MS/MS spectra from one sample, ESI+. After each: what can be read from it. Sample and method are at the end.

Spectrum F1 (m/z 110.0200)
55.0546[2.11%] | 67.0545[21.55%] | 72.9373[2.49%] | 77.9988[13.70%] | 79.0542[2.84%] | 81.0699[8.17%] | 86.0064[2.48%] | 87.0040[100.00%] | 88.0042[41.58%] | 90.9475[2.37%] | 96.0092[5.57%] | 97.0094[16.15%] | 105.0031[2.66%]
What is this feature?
Likely magnesium adduct ion: MgC2H4N3O+. This scan alone may not settle the call. Estimated probability 0.89. It comes off at 296 s.

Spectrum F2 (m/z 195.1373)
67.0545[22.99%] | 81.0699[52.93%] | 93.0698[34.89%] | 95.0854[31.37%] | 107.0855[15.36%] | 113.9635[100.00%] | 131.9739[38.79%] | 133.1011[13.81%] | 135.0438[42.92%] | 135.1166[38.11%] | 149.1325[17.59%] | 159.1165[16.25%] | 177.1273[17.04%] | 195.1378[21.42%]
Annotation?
Ion formula C12H19O2+; adduct and structure open. Estimated probability 1.00. It comes off at 298 s.
Assigned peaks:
  67.0545 C5H7+
  81.0699 C6H9+
  93.0698 C7H9+
  95.0854 C7H11+
  107.0855 C8H11+
  133.1011 C10H13+
  135.1166 C10H15+
  149.1325 C11H17+
  159.1165 C12H15+
  177.1273 C12H17O+
  195.1378 C12H19O2+ precursor

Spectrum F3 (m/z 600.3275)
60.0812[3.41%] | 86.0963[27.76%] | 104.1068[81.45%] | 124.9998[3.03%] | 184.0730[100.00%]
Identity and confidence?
C30H51NO9P+; most likely C30H50NO9P as [M+H]+. No structure assigned. Likely class: Glycerophospholipids. Estimated probability 0.72. It comes off at 299 s.
Assigned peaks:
  86.0963 C5H12N+
  104.1068 C5H14NO+
  184.0730 C5H15NO4P+

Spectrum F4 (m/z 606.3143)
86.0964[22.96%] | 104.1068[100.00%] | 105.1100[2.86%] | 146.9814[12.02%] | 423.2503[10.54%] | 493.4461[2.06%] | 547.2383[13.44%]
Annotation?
Tentatively the lipid LPC 22:6;O (C30H50NO8P, [M+Na]+). Estimated probability 0.59. It comes off at 300 s.
Assigned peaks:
  86.0964 C5H12N+
  104.1068 C5H14NO+
  146.9814 C2H5NaO4P+

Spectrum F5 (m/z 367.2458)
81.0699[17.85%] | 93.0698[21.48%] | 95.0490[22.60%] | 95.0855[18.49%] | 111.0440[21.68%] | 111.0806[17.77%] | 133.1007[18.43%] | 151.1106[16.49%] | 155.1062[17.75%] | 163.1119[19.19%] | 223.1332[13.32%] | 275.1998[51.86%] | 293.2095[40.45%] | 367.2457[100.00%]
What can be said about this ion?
Tentative composition C21H35O5+. Estimated probability 0.85. It comes off at 300 s.
Assigned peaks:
  81.0699 C6H9+
  93.0698 C7H9+
  95.0490 C6H7O+
  95.0855 C7H11+
  111.0440 C6H7O2+
  111.0806 C7H11O+
  133.1007 C10H13+
  151.1106 C10H15O+
  155.1062 C9H15O2+
  163.1119 C11H15O+
  223.1332 C13H19O3+
  275.1998 C18H27O2+
  367.2457 C21H35O5+ precursor

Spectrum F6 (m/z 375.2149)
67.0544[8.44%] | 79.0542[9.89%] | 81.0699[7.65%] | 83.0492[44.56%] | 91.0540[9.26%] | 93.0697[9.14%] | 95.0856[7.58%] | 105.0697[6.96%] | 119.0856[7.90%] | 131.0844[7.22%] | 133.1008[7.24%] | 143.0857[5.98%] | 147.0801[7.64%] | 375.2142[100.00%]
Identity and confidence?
Tentative composition C22H31O5+. Estimated probability 0.85. It comes off at 300 s.
Assigned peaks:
  67.0544 C5H7+
  79.0542 C6H7+
  81.0699 C6H9+
  83.0492 C5H7O+
  91.0540 C7H7+
  93.0697 C7H9+
  95.0856 C7H11+
  105.0697 C8H9+
  119.0856 C9H11+
  131.0844 C10H11+
  133.1008 C10H13+
  143.0857 C11H11+
  147.0801 C10H11O+
  375.2142 C22H31O5+ precursor

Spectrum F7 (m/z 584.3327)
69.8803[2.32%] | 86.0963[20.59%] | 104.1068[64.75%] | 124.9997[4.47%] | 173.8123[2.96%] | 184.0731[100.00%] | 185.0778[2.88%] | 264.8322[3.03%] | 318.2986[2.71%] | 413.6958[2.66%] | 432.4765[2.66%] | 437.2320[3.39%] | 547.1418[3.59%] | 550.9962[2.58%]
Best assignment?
Tentatively the lipid LPC 22:6;O (C30H50NO8P, [M+H]+). Estimated probability 0.57. It comes off at 300 s.
Assigned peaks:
  86.0963 C5H12N+
  104.1068 C5H14NO+
  124.9997 C2H6O4P+
  184.0731 C5H15NO4P+

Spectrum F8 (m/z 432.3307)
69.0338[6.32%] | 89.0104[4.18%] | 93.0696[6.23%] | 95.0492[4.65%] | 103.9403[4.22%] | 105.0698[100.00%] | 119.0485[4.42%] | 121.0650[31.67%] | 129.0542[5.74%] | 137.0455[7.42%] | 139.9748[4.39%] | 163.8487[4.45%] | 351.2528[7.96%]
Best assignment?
Ranked ion formulas (unconfirmed): C23H46NO6+ 0.83. Assuming C23H46NO6+: fragments: 351.2528 C21H35O4+, 129.0542 C6H9O3+, 121.0650 C8H9O+, 119.0485 C8H7O+, 105.0698 C8H9+, 95.0492 C6H7O+, 93.0696 C7H9+, 69.0338 C4H5O+. It comes off at 301 s.

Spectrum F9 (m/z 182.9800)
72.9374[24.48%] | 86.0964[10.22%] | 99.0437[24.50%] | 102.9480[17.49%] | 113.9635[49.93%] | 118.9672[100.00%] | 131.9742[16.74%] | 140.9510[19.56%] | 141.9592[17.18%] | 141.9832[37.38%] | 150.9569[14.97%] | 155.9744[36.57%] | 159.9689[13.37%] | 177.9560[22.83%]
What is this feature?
Reads as inorganic or metal-containing ion. Estimated probability 0.80. It comes off at 302 s.

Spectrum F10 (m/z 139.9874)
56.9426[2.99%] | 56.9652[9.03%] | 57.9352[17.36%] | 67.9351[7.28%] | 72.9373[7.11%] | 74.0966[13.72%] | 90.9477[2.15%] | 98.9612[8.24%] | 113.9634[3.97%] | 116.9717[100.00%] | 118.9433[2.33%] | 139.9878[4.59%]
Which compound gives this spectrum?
Reads as inorganic or metal-containing ion. Estimated probability 0.80. It comes off at 303 s.

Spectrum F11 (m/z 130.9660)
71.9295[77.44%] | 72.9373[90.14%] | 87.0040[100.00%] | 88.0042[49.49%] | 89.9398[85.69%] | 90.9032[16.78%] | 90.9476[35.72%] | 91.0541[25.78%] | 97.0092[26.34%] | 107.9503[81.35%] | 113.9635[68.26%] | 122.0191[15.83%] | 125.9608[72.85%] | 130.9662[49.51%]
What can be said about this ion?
Likely iron adduct ion: FeC2H5NO2+. Estimated probability 0.97. It comes off at 303 s.

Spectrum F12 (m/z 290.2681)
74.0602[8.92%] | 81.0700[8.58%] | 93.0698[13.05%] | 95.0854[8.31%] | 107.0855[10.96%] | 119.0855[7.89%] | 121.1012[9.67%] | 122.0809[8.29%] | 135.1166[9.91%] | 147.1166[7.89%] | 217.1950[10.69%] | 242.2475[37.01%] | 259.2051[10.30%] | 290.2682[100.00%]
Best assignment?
Tentative composition C16H36NO3+. Estimated probability 0.69. It comes off at 305 s.
Assigned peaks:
  74.0602 C3H8NO+
  81.0700 C6H9+
  93.0698 C7H9+
  95.0854 C7H11+
  107.0855 C8H11+
  119.0855 C9H11+
  121.1012 C9H13+
  122.0809 C4H12NO3+
  135.1166 C10H15+
  147.1166 C11H15+
  242.2475 C15H32NO+
  290.2682 C16H36NO3+ precursor

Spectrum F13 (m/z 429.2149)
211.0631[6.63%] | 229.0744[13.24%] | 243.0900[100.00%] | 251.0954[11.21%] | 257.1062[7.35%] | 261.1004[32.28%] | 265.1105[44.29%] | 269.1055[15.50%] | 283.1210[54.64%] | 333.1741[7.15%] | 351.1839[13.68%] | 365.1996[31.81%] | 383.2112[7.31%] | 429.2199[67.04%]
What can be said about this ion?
Neutral losses: CH2O2 + H2O to 365.1996. Ranked ion formulas (unconfirmed): C19H33N4O5S+ 0.12. It comes off at 307 s.

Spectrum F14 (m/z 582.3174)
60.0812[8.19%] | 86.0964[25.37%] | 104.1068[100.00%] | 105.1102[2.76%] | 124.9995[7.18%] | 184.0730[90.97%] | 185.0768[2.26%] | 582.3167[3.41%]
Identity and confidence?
Tentative composition C30H49NO8P+. Likely class: Glycerophospholipids. Estimated probability 0.76. It comes off at 309 s.
Assigned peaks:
  60.0812 C3H10N+
  86.0964 C5H12N+
  104.1068 C5H14NO+
  124.9995 C2H6O4P+
  184.0730 C5H15NO4P+
  582.3167 C30H49NO8P+ precursor

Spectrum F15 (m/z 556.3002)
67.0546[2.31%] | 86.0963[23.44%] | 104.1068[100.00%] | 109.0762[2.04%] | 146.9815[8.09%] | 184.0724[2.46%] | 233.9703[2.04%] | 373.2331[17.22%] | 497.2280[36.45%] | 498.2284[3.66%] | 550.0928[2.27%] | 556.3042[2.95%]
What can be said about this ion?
C26H48NNaO8P+; most likely C26H48NO8P as [M+Na]+. No structure assigned. Likely class: Glycerophospholipids. Estimated probability 0.82. It comes off at 309 s.
Chance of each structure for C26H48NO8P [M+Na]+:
  CCCCCc1oc(CCCCCCC(=O)OCC(O)COP(=O)([O-])OCC[N+](C)(C)C)c(C)c1C (in silico) 0.12
  CCCCCc1oc(CCCCCCC(=O)OC(CO)COP(=O)([O-])OCC[N+](C)(C)C)c(C)c1C (in silico) 0.05
  other 0.83
Assigned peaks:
  86.0963 C5H12N+
  104.1068 C5H14NO+
  146.9815 C2H5NaO4P+
  497.2280 C23H39NaO8P+
  556.3042 C26H48NNaO8P+ precursor

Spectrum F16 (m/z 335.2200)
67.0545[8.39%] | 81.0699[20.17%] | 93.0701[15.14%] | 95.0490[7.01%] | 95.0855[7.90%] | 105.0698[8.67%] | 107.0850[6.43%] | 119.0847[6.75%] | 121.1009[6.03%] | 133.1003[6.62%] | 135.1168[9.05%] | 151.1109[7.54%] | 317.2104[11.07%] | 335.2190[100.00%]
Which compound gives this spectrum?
Tentative composition C18H32NaO4+. Estimated probability 0.64. It comes off at 309 s.
Assigned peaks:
  67.0545 C5H7+
  81.0699 C6H9+
  93.0701 C7H9+
  95.0490 C6H7O+
  95.0855 C7H11+
  105.0698 C8H9+
  107.0850 C8H11+
  119.0847 C9H11+
  121.1009 C9H13+
  133.1003 C10H13+
  135.1168 C10H15+
  151.1109 C10H15O+
  335.2190 C18H32NaO4+ precursor

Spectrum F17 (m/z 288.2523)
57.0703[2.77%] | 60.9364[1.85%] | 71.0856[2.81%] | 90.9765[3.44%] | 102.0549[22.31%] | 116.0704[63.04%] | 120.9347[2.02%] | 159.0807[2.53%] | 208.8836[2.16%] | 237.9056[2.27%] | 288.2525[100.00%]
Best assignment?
Likely 2-(dodecylamino)-3-hydroxybutanoic acid, CCCCCCCCCCCCNC(C(=O)O)C(C)O or a close isomer (C16H33NO3, [M+H]+). Likely class: Carboxylic acids and derivatives. Estimated probability 0.79. It comes off at 310 s.
Chance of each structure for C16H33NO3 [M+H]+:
  2-(dodecylamino)-3-hydroxybutanoic acid, CCCCCCCCCCCCNC(C(=O)O)C(C)O 0.35
  3-[2-hydroxydodecyl(methyl)amino]propanoic acid, CCCCCCCCCCC(O)CN(C)CCC(=O)O 0.06
  other 0.59
Assigned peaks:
  57.0703 C4H9+
  71.0856 C5H11+
  102.0549 C4H8NO2+
  116.0704 C5H10NO2+
  288.2525 C16H34NO3+ precursor

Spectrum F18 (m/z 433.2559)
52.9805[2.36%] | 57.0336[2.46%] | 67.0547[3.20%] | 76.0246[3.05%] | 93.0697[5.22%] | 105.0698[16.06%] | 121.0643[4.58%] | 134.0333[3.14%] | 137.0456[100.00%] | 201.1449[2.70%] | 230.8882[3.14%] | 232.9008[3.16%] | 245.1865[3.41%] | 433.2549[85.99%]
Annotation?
Tentative composition C23H38NaO6+. This scan alone may not settle the call. It comes off at 310 s.

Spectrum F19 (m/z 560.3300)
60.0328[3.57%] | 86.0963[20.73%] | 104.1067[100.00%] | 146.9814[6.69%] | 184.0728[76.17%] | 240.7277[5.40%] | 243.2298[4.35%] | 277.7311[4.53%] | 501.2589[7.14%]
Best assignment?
Probably LPC 18:1;O, C26H52NO8P, as [M+Na]+. This ion alone may not settle the call. Estimated probability 0.83. It comes off at 310 s.
Assigned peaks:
  86.0963 C5H12N+
  104.1067 C5H14NO+
  146.9814 C2H5NaO4P+
  501.2589 C23H43NaO8P+

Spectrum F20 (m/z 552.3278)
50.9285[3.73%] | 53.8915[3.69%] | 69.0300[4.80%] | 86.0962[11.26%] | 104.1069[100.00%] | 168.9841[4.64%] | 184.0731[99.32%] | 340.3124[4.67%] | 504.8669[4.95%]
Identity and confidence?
Tentatively the lipid LPC 18:2;O2 (C26H50NO9P, [M+H]+). Estimated probability 0.90. It comes off at 311 s.
Assigned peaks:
  86.0962 C5H12N+
  104.1069 C5H14NO+
  184.0731 C5H15NO4P+

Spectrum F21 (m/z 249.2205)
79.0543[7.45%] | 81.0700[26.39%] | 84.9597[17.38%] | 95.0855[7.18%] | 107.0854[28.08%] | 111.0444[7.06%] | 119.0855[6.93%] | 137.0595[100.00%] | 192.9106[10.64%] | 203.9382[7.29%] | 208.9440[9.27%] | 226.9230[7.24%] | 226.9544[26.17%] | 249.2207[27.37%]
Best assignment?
Ion formula C17H29O+; adduct and structure open. This scan alone may not settle the call. Some main peaks are unassigned, so the spectrum may be mixed. It comes off at 311 s.

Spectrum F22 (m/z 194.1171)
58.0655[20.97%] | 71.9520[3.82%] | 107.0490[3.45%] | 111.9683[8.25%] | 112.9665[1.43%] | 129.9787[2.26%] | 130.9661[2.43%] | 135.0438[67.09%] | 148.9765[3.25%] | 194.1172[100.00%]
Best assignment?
[M]+ of C11H16NO2; best candidate, uncertain: (4-carboxyphenyl)methyl-trimethylazanium, C[N+](C)(C)Cc1ccc(C(=O)O)cc1. Estimated probability 0.57. It comes off at 312 s.
Chance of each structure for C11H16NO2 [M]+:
  (4-carboxyphenyl)methyl-trimethylazanium, C[N+](C)(C)Cc1ccc(C(=O)O)cc1 0.57
  (3-carboxyphenyl)methyl-trimethylazanium, C[N+](C)(C)Cc1cccc(C(=O)O)c1 0.06
  other 0.37
Assigned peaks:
  58.0655 C3H8N+
  107.0490 C7H7O+
  135.0438 C8H7O2+
  194.1172 C11H16NO2+ precursor

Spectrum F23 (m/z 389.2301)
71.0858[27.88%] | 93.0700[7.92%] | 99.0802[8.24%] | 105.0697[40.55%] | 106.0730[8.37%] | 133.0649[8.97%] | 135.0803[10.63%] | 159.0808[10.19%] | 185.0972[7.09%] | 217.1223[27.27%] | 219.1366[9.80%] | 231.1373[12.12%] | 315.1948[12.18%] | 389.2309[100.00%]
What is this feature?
Tentative composition C23H33O5+. This scan alone may not settle the call. Estimated probability 0.80. It comes off at 314 s.
Assigned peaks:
  71.0858 C5H11+
  93.0700 C7H9+
  99.0802 C6H11O+
  105.0697 C8H9+
  133.0649 C9H9O+
  135.0803 C9H11O+
  159.0808 C11H11O+
  217.1223 C14H17O2+
  231.1373 C15H19O2+
  315.1948 C20H27O3+
  389.2309 C23H33O5+ precursor

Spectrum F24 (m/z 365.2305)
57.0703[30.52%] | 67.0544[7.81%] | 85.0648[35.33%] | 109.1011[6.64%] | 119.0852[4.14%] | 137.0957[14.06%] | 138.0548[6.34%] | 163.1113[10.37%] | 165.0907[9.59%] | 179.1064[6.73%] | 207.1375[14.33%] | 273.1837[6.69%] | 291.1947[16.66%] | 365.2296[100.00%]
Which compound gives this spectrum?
Tentative composition C21H33O5+. This scan alone may not settle the call. Estimated probability 0.73. It comes off at 314 s.
Assigned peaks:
  57.0703 C4H9+
  67.0544 C5H7+
  85.0648 C5H9O+
  109.1011 C8H13+
  119.0852 C9H11+
  137.0957 C9H13O+
  163.1113 C11H15O+
  165.0907 C10H13O2+
  179.1064 C11H15O2+
  207.1375 C13H19O2+
  273.1837 C18H25O2+
  291.1947 C18H27O3+
  365.2296 C21H33O5+ precursor

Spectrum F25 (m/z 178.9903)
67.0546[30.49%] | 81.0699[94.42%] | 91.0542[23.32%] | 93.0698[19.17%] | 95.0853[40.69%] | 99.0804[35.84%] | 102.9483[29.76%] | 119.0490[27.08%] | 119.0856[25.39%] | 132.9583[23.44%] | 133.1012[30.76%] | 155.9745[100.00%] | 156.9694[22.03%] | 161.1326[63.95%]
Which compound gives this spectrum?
Likely iron adduct ion: FeC6H7N2O+. Estimated probability 0.97. It comes off at 314 s.

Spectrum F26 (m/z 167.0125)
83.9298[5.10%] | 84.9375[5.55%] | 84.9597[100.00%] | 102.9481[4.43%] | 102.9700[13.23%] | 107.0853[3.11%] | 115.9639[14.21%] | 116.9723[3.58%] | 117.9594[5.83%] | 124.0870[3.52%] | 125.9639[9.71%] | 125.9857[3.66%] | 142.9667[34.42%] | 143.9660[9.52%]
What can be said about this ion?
Reads as inorganic or metal-containing ion. Estimated probability 0.80. It comes off at 316 s.

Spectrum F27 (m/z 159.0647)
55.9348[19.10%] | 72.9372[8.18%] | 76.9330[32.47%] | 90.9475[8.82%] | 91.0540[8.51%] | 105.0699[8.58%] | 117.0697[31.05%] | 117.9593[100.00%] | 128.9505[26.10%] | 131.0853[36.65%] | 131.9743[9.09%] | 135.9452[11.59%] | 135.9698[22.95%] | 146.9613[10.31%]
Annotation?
Tentative composition C7H11O4+. This scan alone may not settle the call. Some main peaks are unassigned, so the spectrum may be mixed. It comes off at 317 s.

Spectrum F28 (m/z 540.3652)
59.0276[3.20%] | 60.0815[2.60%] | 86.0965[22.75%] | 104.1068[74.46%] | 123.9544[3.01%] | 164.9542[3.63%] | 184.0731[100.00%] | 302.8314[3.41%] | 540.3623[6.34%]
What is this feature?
C26H55NO8P+; most likely C26H54NO8P as [M+H]+. No structure assigned. Likely class: Glycerophospholipids. Estimated probability 0.93. It comes off at 318 s.
Assigned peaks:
  86.0965 C5H12N+
  104.1068 C5H14NO+
  184.0731 C5H15NO4P+
  540.3623 C26H55NO8P+ precursor

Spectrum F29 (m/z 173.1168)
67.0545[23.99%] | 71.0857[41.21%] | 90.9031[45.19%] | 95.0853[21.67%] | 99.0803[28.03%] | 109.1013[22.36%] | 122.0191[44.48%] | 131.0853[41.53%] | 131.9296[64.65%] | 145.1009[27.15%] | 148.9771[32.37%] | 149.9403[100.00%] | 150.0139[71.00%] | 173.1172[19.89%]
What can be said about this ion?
Tentative composition C9H17O3+. Some main peaks are unassigned, so the spectrum may be mixed. It comes off at 318 s.

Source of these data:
Organism: Mus musculus
MS platform: Q Exactive
Preparation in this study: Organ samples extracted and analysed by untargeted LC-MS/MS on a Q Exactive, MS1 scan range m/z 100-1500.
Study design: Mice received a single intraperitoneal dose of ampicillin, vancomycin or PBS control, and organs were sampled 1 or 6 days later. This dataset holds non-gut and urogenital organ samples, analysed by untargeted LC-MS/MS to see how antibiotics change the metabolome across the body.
Material: heart
Sex: female
Project: ABX 3D Mouse Plates 22-28
